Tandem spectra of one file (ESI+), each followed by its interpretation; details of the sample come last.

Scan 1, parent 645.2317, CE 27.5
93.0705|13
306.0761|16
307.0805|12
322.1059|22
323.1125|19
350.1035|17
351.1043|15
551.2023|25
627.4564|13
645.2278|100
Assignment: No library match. No confident formula. By mass alone: 93.0705 C7H9+.

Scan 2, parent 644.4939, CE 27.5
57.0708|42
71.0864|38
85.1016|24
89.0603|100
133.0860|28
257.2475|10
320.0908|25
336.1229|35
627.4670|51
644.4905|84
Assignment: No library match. No confident formula. Precursor loses NH3 to 627.4670. By mass alone: 133.0860 C6H13O3+, 89.0603 C4H9O2+, 85.1016 C6H13+.

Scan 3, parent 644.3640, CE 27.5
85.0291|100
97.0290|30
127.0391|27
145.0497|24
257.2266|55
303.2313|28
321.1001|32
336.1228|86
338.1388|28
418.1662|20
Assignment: Ion formula probably C32H54NO12+.
Fragment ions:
m/z 85.0291 C4H5O2+
m/z 97.0290 C5H5O2+
m/z 127.0391 C6H7O3+
m/z 145.0497 C6H9O4+
m/z 257.2266 C19H29+
m/z 303.2313 C20H31O2+
m/z 321.1001 C19H15NO4+•
m/z 336.1228 C20H18NO4+
m/z 338.1388 C20H20NO4+

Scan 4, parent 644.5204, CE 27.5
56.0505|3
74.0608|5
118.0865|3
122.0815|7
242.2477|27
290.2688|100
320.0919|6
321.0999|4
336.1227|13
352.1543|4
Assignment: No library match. Ranked ion formulas (unconfirmed): C35H70N3O7+ (score 0.13, explains 86%). By mass alone: 122.0815 C4H12NO3+.

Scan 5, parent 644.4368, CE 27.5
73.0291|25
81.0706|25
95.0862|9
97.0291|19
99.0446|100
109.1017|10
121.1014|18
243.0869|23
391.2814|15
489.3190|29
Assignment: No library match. No confident formula. By mass alone: 121.1014 C9H13+, 109.1017 C8H13+, 99.0446 C5H7O2+, 97.0291 C5H5O2+, 95.0862 C7H11+, 81.0706 C6H9+, 73.0291 C3H5O2+.

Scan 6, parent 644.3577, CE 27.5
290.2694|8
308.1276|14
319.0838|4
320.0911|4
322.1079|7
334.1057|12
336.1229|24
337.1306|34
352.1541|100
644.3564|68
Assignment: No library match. Ranked ion formulas (unconfirmed): C39H50NO7+ (score 0.49, explains 98%).

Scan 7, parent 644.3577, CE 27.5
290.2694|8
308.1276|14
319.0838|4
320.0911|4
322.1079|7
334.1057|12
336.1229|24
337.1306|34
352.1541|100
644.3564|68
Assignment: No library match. Ranked ion formulas (unconfirmed): C39H50NO7+ (score 0.49, explains 98%).

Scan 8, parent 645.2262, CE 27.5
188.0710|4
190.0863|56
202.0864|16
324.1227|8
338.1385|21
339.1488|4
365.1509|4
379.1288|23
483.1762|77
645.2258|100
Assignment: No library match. Ranked ion formulas (unconfirmed): C35H37N2O8S+ (score 0.17, explains 100%).

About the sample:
Organism listed for the study: Coptis chinensis
Mass spectrometer: Q Exactive
Project: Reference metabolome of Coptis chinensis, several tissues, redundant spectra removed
